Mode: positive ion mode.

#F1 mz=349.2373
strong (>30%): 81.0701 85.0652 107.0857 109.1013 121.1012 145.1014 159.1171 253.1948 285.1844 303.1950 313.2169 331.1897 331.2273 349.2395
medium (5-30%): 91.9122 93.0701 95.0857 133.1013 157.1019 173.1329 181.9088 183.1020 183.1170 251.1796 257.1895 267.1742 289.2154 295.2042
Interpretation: C21H33O4+; most likely C21H32O4 as [M+H]+. No structure assigned. RT = 258 s.
Annotated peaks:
349.2395: C21H33O4+ precursor
331.2273: C21H31O3+
313.2169: C21H29O2+
303.1950: C19H27O3+
289.2154: C19H29O2+
285.1844: C19H25O2+
267.1742: C19H23O+
257.1895: C18H25O+
253.1948: C19H25+
251.1796: C19H23+
183.1170: C14H15+
183.1020: C10H15O3+
173.1329: C13H17+
159.1171: C12H15+
157.1019: C12H13+
145.1014: C11H13+
133.1013: C10H13+
121.1012: C9H13+
109.1013: C8H13+
107.0857: C8H11+
95.0857: C7H11+
93.0701: C7H9+
85.0652: C5H9O+
81.0701: C6H9+
Possible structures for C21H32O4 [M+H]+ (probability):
Alfadolone, CC12CC(=O)C3C(CCC4CC(O)CCC43C)C1CCC2C(=O)CO (0.28)
CC(=O)C1CCC2(O)C1(C)CCC1C34CCC(O)CC3CCC12OC4 (0.15)
CC(=O)C1(O)CCC2C3CCC4CC(O)CCC4(C)C3C(=O)CC21C (0.13)
CC(=O)C1CCC2C3CCC4CC(O)C(O)CC4(C)C3C(=O)CC12C (0.12)
CC(=O)C1CCC2C3CC(=O)C4CC(O)C(O)CC4(C)C3CCC12C (0.11)
none of these (0.21)

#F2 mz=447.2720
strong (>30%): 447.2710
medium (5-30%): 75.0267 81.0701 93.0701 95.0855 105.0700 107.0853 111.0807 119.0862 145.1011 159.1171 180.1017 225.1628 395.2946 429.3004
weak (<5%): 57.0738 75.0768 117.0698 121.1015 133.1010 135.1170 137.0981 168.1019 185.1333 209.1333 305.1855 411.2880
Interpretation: Best ion formula, uncertain: C24H40NaO6+. A better scan would help confirm this. RT = 252 s.
Annotated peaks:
447.2710: C24H40NaO6+ precursor
209.1333: C16H17+
185.1333: C14H17+
159.1171: C12H15+
145.1011: C11H13+
135.1170: C10H15+
133.1010: C10H13+
121.1015: C9H13+
119.0862: C9H11+
117.0698: C9H9+
111.0807: C7H11O+
107.0853: C8H11+
105.0700: C8H9+
95.0855: C7H11+
93.0701: C7H9+
81.0701: C6H9+

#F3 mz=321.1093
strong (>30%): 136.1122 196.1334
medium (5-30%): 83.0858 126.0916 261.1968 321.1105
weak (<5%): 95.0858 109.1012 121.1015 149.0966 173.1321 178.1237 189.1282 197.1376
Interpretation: Best ion formula, uncertain: C18H18NaO4+. A better scan would help confirm this. Much of the strong signal is not assigned to this ion. RT = 257 s

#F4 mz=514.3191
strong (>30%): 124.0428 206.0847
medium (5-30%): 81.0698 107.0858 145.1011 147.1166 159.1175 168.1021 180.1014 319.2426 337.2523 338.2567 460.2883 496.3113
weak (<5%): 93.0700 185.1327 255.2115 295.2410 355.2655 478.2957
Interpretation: [M+H]+ of C27H47NO6S; a weak lead is CC(CCC(=O)NCCS(C)(=O)=O)C1CCC2C3C(O)CC4CC(O)CCC4(C)C3CC(O)C12C or something close to it. Class: Steroids and steroid derivatives. RT = 248 s.
Annotated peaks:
496.3113: C27H46NO5S+
460.2883: C27H42NO3S+
355.2655: C21H39O2S+
337.2523: C24H33O+
319.2426: C24H31+
206.0847: C8H16NO3S+
180.1014: C10H14NO2+
168.1021: C9H14NO2+
159.1175: C12H15+
147.1166: C11H15+
145.1011: C11H13+
124.0428: C3H10NO2S+
107.0858: C8H11+
81.0698: C6H9+
Possible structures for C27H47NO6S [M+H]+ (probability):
CC(CCC(=O)NCCS(C)(=O)=O)C1CCC2C3C(O)CC4CC(O)CCC4(C)C3CC(O)C12C (0.25)
CC(CCC(=O)NCCS(C)(=O)=O)C1CCC2C3C(O)C(O)C4CC(O)CCC4(C)C3CCC12C (in silico) (0.06)
none of these (0.69)

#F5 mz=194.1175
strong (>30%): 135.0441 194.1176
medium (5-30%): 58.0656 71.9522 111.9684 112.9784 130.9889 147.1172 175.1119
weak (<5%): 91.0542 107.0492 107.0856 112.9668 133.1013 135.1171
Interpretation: C11H16NO2+; most likely C11H16NO2 as [M]+. No structure assigned. RT = 254 s.
Annotated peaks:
194.1176: C11H16NO2+ precursor
135.0441: C8H7O2+
133.1013: C10H13+
91.0542: C7H7+
58.0656: C3H8N+
Possible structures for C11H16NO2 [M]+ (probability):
(4-carboxyphenyl)methyl-trimethylazanium, C[N+](C)(C)Cc1ccc(C(=O)O)cc1 (0.48)
(3-carboxyphenyl)methyl-trimethylazanium, C[N+](C)(C)Cc1cccc(C(=O)O)c1 (0.03)
none of these (0.49)

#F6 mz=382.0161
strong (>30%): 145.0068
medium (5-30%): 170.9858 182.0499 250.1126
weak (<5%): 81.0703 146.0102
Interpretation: Likely 5'-Carboxy meloxicam, CN1C(C(=O)Nc2ncc(C(=O)O)s2)=C(O)c2ccccc2S1(=O)=O (C14H11N3O6S2, [M+H]+). A better scan would help confirm this. RT = 254 s.
Annotated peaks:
170.9858: C5H3N2O3S+ (*C(=O)Nc1ncc(C(=O)O)s1)
145.0068: C4H5N2O2S+ (*Nc1ncc(C(=O)O)s1)
Possible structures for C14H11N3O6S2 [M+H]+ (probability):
5'-Carboxy meloxicam, CN1C(C(=O)Nc2ncc(C(=O)O)s2)=C(O)c2ccccc2S1(=O)=O (0.74)
none of these (0.26)

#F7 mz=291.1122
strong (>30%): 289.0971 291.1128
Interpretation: Best ion formula, uncertain: C18H15N2O2+. A better scan would help confirm this. RT = 262 s

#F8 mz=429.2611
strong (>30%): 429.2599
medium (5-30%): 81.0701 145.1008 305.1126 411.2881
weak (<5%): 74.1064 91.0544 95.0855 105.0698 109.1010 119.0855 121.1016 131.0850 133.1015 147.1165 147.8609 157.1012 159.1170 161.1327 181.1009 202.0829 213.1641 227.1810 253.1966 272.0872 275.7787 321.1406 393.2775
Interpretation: C24H38NaO5+; most likely C24H38O5 as [M+Na]+. No structure assigned. A better scan would help confirm this. RT = 248 s.
Annotated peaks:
429.2599: C24H38NaO5+ precursor
213.1641: C16H21+
181.1009: C14H13+
161.1327: C12H17+
159.1170: C12H15+
157.1012: C12H13+
147.1165: C11H15+
145.1008: C11H13+
133.1015: C10H13+
131.0850: C10H11+
121.1016: C9H13+
119.0855: C9H11+
109.1010: C8H13+
105.0698: C8H9+
95.0855: C7H11+
91.0544: C7H7+
81.0701: C6H9+
Possible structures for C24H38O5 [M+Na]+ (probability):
3-alpha-7-beta-12-keto, CC(CCC(=O)O)C1CCC2C3C(O)CC4CC(O)CCC4(C)C3CC(=O)C12C (0.12)
none of these (0.88)

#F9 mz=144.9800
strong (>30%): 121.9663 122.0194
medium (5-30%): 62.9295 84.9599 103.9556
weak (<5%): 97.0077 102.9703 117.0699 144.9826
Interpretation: Likely inorganic or metal-containing ion. RT = 253 s

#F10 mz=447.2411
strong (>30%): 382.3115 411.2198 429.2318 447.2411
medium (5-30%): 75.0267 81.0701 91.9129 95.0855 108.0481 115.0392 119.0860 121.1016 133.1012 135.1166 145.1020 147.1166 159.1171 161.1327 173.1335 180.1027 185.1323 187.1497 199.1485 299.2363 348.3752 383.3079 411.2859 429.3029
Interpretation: Best ion formula, uncertain: C22H39O7S+. RT = 262 s.
Annotated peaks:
447.2411: C22H39O7S+ precursor
429.2318: C22H37O6S+
411.2198: C22H35O5S+
299.2363: C21H31O+
199.1485: C15H19+
185.1323: C14H17+
173.1335: C13H17+
161.1327: C12H17+
159.1171: C12H15+
147.1166: C11H15+
145.1020: C11H13+
135.1166: C10H15+
133.1012: C10H13+
121.1016: C9H13+
119.0860: C9H11+
115.0392: C5H7O3+
95.0855: C7H11+
81.0701: C6H9+
75.0267: C3H7S+

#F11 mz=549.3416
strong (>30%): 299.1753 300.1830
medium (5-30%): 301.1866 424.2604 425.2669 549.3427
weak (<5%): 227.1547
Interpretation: Best ion formula, uncertain: C32H45N4O4+. A better scan would help confirm this. RT = 257 s.
Annotated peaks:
549.3427: C32H45N4O4+ precursor
425.2669: C25H35N3O3+•
424.2604: C25H34N3O3+
300.1830: C18H24N2O2+•
299.1753: C18H23N2O2+

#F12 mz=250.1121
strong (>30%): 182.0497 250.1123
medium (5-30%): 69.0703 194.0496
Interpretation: Tentatively N-(3-methylbut-2-enyl)-2-methylsulfanyl-7H-purin-6-amine, CSc1nc(NCC=C(C)C)c2[nH]cnc2n1 (C11H15N5S, [M+H]+). RT = 252 s.
Annotated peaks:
250.1123: C11H16N5S+ precursor
194.0496: C7H8N5S+
182.0497: C6H8N5S+
69.0703: C5H9+
Possible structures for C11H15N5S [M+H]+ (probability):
N-(3-methylbut-2-enyl)-2-methylsulfanyl-7H-purin-6-amine, CSc1nc(NCC=C(C)C)c2[nH]cnc2n1 (0.62)
none of these (0.38)

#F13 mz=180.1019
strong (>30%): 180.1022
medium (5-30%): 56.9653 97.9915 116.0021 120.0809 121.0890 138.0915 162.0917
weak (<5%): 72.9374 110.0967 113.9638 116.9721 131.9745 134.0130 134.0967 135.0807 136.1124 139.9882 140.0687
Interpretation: The ion is C10H14NO2+. RT = 264 s.
Annotated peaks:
180.1022: C10H14NO2+ precursor
162.0917: C10H12NO+
138.0915: C8H12NO+
136.1124: C9H14N+
135.0807: C9H11O+
134.0967: C9H12N+
121.0890: C8H11N+•
120.0809: C8H10N+
110.0967: C7H12N+

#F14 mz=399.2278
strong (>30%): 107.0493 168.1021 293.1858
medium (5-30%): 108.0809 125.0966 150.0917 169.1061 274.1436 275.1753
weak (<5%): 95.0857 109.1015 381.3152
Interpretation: C23H31N2O4+; most likely C23H30N2O4 as [M+H]+. No structure assigned. RT = 258 s.
Annotated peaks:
293.1858: C16H25N2O3+
275.1753: C16H23N2O2+
274.1436: C16H20NO3+
168.1021: C9H14NO2+
150.0917: C9H12NO+
125.0966: C8H13O+
109.1015: C8H13+
108.0809: C7H10N+
107.0493: C7H7O+
95.0857: C7H11+

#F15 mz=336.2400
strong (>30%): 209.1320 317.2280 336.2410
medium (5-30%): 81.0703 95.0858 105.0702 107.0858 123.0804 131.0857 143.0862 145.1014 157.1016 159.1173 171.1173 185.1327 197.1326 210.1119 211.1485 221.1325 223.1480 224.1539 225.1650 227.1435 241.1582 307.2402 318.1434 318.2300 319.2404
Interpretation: The ion is C24H31O+. What was isolated is the M+1 isotope of that ion. RT = 258 s

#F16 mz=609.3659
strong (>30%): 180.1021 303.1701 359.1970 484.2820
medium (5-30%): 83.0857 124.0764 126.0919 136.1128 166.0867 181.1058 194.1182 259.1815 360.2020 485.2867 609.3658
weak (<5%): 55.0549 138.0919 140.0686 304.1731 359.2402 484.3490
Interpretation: Best ion formula, uncertain: C34H49N4O6+. RT = 252 s.
Annotated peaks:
609.3658: C34H49N4O6+ precursor
484.2820: C27H38N3O5+
359.1970: C20H27N2O4+
303.1701: C17H23N2O3+
259.1815: C16H23N2O+
194.1182: C11H16NO2+
180.1021: C10H14NO2+
166.0867: C9H12NO2+
138.0919: C8H12NO+
136.1128: C9H14N+
126.0919: C7H12NO+
124.0764: C7H10NO+
83.0857: C6H11+
55.0549: C4H7+
Possible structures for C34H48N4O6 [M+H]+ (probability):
CCC1C(=O)NC(C(C)C2=NC(=Cc3[nH]c(CC4NC(=O)C(C)C4CC)c(C)c3CCC(=O)O)C(CCC(=O)O)=C2C)C1C (0.16)
CCC1=C(C)C(Cc2[nH]c(CC3N=C(CC4NC(=O)C(C)C4CC)C(C)=C3CCC(=O)O)c(CCC(=O)OC)c2C)NC1=O (in silico) (0.04)
none of these (0.80)

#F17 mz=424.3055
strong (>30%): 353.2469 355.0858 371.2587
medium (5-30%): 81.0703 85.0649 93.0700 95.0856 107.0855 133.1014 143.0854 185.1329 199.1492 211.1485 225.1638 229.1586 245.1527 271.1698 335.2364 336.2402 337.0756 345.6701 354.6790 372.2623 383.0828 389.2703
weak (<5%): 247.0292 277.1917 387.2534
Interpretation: C24H42NO5+; most likely C24H38O5 as [M+NH4]+. No structure assigned. Class: Steroids and steroid derivatives. RT = 256 s.
Annotated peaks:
389.2703: C24H37O4+
371.2587: C24H35O3+
353.2469: C24H33O2+
335.2364: C24H31O+
229.1586: C16H21O+
225.1638: C17H21+
211.1485: C16H19+
199.1492: C15H19+
185.1329: C14H17+
143.0854: C11H11+
133.1014: C10H13+
107.0855: C8H11+
95.0856: C7H11+
93.0700: C7H9+
85.0649: C5H9O+
81.0703: C6H9+
Possible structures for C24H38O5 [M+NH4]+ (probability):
3-alpha-7-beta-12-keto, CC(CCC(=O)O)C1CCC2C3C(O)CC4CC(O)CCC4(C)C3CC(=O)C12C (0.26)
7-Ketodeoxycholic acid, CC(CCC(=O)O)C1CCC2C3C(=O)CC4CC(O)CCC4(C)C3CC(O)C12C (0.16)
3beta,7alpha,12alpha-Trihydroxychol-5-en-24-oic Acid, CC(CCC(=O)O)C1CCC2C3C(O)C=C4CC(O)CCC4(C)C3CC(O)C12C (0.07)
CC(CCC(=O)O)C1CCC2C3C(=O)CC4CCCC(O)C4(C)C3CC(O)C12C (0.03)
3-Dehydrocholic acid, CC(CCC(=O)O)C1CCC2C3C(O)CC4CC(=O)CCC4(C)C3CC(O)C12C (0.03)
none of these (0.45)

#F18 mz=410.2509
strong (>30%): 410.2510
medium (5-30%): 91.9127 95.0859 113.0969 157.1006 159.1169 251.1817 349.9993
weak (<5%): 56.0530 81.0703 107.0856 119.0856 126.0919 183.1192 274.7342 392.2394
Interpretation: Small ions: 159.1169 C12H15+, 126.0919 C7H12NO+, 119.0856 C9H11+, 107.0856 C8H11+, 95.0859 C7H11+, 81.0703 C6H9+. No formula scored well. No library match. RT = 249 s

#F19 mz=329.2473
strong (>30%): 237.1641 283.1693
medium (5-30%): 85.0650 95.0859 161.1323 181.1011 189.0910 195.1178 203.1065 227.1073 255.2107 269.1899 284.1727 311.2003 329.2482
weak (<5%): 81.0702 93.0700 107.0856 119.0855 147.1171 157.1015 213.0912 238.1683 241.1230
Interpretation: Small ions: 161.1323 C12H17+, 95.0859 C7H11+, 85.0650 C5H9O+. No formula scored well. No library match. RT = 264 s

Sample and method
Species: Rattus norvegicus
Acquired on: Q Exactive
Preparation in this study: Fecal extracts analysed by reversed-phase C18 LC-MS/MS on a Q Exactive in positive mode.
Material: feces
Treatment: control diet
Setting: chronic disruption of rhythms
Data set: ONR Primary - Rat - fecal
